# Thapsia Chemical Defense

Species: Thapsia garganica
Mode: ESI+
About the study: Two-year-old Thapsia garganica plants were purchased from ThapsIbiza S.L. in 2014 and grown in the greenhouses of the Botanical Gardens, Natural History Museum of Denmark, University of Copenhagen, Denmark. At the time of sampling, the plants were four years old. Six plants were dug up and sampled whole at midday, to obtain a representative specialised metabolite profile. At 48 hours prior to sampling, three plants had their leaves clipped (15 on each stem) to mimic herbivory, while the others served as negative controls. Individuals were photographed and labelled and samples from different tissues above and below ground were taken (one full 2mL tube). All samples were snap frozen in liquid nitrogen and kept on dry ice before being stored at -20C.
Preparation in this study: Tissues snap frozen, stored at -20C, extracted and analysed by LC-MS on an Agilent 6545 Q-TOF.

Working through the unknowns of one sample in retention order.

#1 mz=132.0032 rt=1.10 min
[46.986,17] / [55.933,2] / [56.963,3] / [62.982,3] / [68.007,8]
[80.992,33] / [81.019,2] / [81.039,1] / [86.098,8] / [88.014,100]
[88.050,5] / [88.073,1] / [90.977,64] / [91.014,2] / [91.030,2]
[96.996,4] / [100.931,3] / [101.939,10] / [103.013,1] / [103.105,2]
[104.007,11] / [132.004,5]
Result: Probably not a sample metabolite as such: salt cluster ion, C3H4NO2Na2+. A better scan would help confirm this. Estimated probability 0.95.

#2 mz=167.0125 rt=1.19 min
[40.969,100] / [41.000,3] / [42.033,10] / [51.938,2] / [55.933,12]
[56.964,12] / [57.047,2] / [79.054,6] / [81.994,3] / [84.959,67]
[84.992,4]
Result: Likely inorganic or metal-containing ion. Estimated probability 0.80.

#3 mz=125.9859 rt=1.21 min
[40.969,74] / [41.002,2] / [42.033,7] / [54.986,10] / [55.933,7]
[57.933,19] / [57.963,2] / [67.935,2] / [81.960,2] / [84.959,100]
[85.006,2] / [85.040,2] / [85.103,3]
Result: Likely inorganic or metal-containing ion. A better scan would help confirm this. Estimated probability 0.77.

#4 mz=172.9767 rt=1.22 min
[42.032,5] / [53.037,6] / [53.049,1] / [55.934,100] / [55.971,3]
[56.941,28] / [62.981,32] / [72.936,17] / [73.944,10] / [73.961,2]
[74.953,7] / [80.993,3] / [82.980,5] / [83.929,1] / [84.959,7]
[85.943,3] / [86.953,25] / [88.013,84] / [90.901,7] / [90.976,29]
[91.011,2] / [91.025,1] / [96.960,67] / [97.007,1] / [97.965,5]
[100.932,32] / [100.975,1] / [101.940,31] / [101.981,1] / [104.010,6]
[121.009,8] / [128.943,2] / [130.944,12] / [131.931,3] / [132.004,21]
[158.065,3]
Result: Likely inorganic or metal-containing ion. Estimated probability 0.80.

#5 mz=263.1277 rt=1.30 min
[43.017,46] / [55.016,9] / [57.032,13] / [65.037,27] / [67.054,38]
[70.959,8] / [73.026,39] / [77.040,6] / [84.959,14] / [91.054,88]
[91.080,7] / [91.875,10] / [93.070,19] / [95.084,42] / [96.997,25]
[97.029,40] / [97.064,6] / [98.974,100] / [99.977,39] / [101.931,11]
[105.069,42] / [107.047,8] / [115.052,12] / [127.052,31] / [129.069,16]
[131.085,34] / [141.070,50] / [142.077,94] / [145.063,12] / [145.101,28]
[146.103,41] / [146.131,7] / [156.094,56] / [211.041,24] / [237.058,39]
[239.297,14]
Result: Ion C15H19O4+, likely [M+H]+ of C15H18O4; structure open. Estimated probability 0.91.

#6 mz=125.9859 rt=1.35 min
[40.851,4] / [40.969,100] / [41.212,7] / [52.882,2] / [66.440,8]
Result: Likely inorganic or metal-containing ion. A better scan would help confirm this. Estimated probability 0.75.

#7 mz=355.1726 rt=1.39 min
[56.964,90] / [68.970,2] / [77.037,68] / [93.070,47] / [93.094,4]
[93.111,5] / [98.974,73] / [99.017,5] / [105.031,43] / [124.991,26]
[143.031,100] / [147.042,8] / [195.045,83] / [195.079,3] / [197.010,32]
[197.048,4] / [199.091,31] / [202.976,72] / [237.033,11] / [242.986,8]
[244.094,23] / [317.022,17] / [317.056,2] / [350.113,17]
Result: The ion is C16H28NaO7+. A better scan would help confirm this. Some main peaks are unassigned, so the spectrum may be mixed.

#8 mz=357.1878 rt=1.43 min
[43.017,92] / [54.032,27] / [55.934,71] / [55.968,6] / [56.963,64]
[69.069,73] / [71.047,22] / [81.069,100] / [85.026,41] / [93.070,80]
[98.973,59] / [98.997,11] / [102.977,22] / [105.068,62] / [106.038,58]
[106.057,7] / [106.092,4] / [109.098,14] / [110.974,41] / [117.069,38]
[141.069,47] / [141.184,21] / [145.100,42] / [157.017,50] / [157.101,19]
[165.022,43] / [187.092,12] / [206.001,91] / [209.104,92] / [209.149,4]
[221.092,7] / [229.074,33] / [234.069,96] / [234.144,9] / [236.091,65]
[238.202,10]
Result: Low-mass fragments fit 157.101 C12H13+, 141.069 C11H9+, 117.069 C9H9+, 93.070 C7H9+, 81.069 C6H9+, 69.069 C5H9+, 43.017 C2H3O+.

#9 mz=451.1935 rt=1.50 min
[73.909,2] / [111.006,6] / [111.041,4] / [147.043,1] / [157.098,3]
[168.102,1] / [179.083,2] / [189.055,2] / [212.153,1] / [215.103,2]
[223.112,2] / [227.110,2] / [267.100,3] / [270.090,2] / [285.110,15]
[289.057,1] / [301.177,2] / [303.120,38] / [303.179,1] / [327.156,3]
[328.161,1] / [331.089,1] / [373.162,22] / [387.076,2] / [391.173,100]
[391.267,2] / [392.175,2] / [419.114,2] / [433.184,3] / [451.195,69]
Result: Ion formula probably C21H32NaO9+. A better scan would help confirm this. Estimated probability 0.81.

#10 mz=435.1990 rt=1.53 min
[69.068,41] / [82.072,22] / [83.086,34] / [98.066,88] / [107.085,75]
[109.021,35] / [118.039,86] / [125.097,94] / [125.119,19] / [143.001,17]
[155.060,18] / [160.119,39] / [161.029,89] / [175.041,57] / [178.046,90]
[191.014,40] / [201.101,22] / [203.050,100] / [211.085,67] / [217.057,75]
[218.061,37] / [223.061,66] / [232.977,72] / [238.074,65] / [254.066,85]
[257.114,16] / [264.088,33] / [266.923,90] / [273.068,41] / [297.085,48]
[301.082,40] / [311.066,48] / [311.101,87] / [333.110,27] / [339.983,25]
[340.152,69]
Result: Ion formula probably C21H32NaO8+. A better scan would help confirm this. Some main peaks are unassigned, so the spectrum may be mixed.

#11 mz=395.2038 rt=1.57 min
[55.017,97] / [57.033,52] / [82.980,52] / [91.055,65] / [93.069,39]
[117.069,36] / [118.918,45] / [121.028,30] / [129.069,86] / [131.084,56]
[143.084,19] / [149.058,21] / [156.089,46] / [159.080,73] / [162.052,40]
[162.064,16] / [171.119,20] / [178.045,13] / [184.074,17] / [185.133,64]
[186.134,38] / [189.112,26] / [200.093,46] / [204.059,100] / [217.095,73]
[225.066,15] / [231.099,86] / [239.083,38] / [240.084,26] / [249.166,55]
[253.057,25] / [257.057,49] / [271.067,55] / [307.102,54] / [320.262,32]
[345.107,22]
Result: Ion formula probably C19H32NaO7+. Another ion of the same compound would help confirm this. Estimated probability 0.57.

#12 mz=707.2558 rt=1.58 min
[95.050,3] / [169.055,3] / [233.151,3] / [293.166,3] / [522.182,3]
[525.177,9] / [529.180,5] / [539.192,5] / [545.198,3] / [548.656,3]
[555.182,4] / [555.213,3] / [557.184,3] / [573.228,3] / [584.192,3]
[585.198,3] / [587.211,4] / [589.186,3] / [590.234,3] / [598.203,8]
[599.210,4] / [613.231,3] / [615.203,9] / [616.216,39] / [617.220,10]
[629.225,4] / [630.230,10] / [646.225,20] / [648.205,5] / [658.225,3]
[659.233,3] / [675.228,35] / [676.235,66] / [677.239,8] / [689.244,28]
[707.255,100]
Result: Candidate ion formulas, none certain: C34H43O16+, score 0.84; C35H39N4O12+, score 0.09. Top candidate: [M+H]+ of C34H42O16. Mass differences fit H2O to 689.244, CH4O to 675.228.

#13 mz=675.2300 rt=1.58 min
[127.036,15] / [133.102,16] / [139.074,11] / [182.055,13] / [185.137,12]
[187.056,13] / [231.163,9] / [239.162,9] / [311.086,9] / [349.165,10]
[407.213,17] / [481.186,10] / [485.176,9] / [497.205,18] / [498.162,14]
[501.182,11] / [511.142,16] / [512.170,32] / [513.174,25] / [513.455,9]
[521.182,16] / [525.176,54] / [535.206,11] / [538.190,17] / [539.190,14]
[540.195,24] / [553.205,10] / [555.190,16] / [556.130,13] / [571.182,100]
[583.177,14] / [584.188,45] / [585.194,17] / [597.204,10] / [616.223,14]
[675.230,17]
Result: Mass differences fit C6H10O5 to 513.174. Low-mass fragments fit 133.102 C10H13+.

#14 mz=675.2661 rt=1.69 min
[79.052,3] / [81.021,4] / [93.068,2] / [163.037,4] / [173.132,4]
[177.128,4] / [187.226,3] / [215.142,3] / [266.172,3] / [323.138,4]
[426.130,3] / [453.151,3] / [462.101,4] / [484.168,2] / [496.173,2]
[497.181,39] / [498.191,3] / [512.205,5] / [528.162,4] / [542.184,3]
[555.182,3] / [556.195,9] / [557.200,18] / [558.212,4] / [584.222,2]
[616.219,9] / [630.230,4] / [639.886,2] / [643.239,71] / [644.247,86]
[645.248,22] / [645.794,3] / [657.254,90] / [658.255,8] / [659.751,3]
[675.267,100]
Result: Candidate ion formulas, none certain: C38H40N2NaO8+, score 0.36; C40H39N2O8+, score 0.25. Mass differences fit H2O to 657.254, CH4O to 643.239.

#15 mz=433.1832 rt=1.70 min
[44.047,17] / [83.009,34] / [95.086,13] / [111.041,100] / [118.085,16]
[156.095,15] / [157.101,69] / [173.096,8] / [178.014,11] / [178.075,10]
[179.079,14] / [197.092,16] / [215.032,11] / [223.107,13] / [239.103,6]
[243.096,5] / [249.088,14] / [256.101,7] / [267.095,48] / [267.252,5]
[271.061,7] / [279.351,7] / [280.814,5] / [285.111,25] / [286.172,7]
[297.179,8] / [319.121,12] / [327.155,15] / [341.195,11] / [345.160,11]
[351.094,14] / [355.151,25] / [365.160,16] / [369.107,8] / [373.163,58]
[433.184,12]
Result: Ion formula probably C21H30NaO8+. Estimated probability 0.58.
